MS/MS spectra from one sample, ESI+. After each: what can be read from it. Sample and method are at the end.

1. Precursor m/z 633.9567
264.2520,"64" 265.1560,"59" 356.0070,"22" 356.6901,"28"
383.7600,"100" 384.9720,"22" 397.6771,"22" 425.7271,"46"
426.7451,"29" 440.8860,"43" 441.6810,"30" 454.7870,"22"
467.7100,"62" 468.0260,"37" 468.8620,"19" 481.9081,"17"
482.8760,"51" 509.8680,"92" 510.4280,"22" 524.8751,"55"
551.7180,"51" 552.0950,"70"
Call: Reads as inorganic or metal-containing ion. Estimated probability 0.65. RT = 37.6 min

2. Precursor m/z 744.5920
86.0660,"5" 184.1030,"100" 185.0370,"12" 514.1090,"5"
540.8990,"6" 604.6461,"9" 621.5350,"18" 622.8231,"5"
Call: Ion formula probably C42H83NO7P+. This ion alone may not settle the call. Much of the strong signal is not assigned to this ion. RT = 37.6 min

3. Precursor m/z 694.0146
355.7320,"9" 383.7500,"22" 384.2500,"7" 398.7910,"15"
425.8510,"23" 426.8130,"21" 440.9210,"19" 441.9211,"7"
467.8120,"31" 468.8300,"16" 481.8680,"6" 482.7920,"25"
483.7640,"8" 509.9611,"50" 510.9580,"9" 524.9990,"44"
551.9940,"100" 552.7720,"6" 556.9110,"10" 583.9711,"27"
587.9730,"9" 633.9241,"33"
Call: Reads as inorganic or metal-containing ion. Estimated probability 0.65. RT = 37.7 min

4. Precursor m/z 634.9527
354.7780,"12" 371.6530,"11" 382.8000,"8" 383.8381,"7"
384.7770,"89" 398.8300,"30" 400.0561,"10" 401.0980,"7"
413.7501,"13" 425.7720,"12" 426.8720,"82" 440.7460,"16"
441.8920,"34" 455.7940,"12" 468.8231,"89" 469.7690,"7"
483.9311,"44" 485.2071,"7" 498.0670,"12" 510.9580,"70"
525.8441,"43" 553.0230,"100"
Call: Reads as inorganic or metal-containing ion. Estimated probability 0.65. RT = 37.6 min

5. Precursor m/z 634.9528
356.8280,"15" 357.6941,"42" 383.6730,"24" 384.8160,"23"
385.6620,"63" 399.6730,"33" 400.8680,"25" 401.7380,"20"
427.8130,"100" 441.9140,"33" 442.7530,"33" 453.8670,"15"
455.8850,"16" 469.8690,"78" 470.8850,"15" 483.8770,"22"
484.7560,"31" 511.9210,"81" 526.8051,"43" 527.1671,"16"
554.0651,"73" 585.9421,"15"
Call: Reads as inorganic or metal-containing ion. Estimated probability 0.65. RT = 37.7 min

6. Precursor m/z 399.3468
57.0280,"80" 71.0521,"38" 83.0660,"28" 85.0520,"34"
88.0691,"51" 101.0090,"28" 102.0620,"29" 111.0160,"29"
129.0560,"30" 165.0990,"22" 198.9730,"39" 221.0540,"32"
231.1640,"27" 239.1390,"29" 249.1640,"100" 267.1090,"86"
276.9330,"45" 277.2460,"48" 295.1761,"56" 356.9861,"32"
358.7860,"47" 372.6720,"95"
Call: Ion formula probably C24H47O4+. Much of the strong signal is not assigned to this ion. RT = 37.6 min

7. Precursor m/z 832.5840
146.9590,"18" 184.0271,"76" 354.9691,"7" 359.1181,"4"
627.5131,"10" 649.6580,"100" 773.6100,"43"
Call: Ion formula probably C46H84NNaO8P+. A better scan would help confirm this. RT = 37.7 min

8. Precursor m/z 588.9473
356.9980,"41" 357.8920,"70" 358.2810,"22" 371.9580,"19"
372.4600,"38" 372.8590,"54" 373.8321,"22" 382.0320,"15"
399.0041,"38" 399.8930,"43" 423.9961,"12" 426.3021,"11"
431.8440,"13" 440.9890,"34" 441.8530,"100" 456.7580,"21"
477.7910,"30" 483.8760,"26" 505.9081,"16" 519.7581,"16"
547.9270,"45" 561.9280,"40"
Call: Reads as inorganic or metal-containing ion. Estimated probability 0.65. RT = 37.7 min

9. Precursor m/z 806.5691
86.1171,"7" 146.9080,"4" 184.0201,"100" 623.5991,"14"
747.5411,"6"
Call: Ion formula probably C46H81NO8P+. A better scan would help confirm this. RT = 37.6 min

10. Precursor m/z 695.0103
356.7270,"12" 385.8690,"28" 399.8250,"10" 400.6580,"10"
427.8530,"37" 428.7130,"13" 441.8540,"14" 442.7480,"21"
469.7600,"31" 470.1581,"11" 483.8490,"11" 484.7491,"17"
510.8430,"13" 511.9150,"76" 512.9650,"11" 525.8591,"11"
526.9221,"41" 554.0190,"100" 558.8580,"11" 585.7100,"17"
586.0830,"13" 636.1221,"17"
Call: Reads as inorganic or metal-containing ion. Estimated probability 0.65. RT = 37.6 min

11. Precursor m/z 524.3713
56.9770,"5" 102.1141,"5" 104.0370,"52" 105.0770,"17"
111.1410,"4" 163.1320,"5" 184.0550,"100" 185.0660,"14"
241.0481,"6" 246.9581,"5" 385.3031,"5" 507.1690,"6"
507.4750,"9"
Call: The ion is C26H55NO7P+. A better scan would help confirm this. Much of the strong signal is not assigned to this ion. RT = 37.6 min

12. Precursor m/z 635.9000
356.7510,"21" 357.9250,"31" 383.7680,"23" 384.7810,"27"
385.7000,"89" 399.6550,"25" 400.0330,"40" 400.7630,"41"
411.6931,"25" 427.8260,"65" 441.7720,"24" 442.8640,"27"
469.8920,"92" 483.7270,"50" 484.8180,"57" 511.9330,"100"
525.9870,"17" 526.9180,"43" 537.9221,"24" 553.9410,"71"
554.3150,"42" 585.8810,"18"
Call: Reads as inorganic or metal-containing ion. Estimated probability 0.65. RT = 37.6 min

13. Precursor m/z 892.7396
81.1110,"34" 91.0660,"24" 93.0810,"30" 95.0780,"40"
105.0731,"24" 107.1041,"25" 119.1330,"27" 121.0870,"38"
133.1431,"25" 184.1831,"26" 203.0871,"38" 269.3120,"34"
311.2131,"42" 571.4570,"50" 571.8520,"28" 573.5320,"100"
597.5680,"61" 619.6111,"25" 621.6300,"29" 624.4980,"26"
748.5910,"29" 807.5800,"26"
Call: The ion is C57H98NO6+. RT = 37.6 min

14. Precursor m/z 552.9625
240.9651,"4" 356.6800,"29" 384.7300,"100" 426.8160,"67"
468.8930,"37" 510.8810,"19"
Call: Reads as inorganic or metal-containing ion. Estimated probability 0.65. RT = 37.6 min

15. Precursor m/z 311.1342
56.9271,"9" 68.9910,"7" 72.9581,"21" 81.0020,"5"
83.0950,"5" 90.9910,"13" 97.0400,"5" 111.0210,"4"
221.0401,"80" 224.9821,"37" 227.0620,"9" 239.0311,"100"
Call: Reads as siloxane background ion. A better scan would help confirm this. Estimated probability 0.93. RT = 37.7 min

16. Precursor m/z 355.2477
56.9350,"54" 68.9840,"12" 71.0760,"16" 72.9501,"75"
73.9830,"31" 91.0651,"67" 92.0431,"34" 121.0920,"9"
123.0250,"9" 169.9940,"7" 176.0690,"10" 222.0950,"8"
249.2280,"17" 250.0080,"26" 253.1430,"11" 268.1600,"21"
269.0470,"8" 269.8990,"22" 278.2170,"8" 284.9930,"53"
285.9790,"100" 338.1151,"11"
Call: Reads as siloxane background ion. A better scan would help confirm this. Estimated probability 0.93. RT = 37.6 min

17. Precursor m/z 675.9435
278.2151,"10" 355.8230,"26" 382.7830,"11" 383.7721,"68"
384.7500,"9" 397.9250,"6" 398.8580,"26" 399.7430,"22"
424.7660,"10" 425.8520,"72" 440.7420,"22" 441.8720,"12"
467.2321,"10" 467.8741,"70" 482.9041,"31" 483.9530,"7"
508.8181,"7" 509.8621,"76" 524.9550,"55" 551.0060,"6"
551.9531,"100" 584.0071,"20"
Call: Reads as inorganic or metal-containing ion. Estimated probability 0.65. RT = 37.6 min

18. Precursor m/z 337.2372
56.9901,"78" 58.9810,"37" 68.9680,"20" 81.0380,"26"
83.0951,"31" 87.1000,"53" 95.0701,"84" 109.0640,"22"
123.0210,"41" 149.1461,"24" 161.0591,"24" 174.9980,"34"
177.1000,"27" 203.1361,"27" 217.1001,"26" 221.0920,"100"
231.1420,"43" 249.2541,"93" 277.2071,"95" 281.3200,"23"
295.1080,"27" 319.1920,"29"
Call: Ion formula probably C20H33O4+. Much of the strong signal is not assigned to this ion. RT = 37.6 min

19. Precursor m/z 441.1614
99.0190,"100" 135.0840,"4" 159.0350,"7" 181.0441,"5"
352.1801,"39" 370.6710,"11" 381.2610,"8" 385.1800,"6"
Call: Candidate ion formulas, none certain: C21H30ClN2O4S+ (49% of fragment height). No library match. RT = 37.6 min

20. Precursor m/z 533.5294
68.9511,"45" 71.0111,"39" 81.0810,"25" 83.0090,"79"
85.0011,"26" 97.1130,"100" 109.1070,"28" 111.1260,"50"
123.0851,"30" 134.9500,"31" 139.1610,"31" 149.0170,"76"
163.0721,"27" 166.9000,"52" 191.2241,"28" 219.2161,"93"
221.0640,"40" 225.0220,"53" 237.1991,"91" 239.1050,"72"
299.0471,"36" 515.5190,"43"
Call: Ion formula probably C36H69O2+. Much of the strong signal is not assigned to this ion. RT = 37.6 min

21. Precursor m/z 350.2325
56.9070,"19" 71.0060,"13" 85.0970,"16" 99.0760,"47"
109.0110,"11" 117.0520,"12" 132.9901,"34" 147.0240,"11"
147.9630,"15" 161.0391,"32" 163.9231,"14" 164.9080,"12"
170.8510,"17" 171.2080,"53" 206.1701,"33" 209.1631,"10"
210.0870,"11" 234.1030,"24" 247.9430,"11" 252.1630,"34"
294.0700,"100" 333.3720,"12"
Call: Ion formula probably C20H32NO4+. Much of the strong signal is not assigned to this ion. RT = 37.6 min

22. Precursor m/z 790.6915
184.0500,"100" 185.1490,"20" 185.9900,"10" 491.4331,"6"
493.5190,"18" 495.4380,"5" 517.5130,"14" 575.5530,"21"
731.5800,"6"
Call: Ion formula probably C49H92NO6+. RT = 37.6 min

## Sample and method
Organism: Homo sapiens
MS platform: Orbitrap Eclipse
Method: MS/MS in quadrupole linear ion trap
Material: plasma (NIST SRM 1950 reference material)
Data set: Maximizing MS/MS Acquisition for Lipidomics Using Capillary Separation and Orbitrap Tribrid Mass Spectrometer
Tags: lipidomics, nanoLC, tribrid instrument
